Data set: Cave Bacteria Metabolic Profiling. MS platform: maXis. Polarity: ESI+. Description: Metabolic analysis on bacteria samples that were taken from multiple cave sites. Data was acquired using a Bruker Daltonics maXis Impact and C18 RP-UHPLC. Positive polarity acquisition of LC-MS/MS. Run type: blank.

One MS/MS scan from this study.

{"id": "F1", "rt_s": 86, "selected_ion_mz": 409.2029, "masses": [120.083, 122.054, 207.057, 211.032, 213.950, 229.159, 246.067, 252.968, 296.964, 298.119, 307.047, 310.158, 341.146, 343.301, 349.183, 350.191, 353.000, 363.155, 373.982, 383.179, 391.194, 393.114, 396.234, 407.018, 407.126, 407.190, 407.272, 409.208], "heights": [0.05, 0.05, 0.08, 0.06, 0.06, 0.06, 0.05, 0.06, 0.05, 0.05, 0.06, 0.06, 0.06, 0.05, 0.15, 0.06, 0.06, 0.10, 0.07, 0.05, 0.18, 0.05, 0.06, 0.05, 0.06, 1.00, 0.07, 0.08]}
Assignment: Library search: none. Formula: undetermined. Mass differences fit H2O to 391.194, C2H4O2 to 349.183.
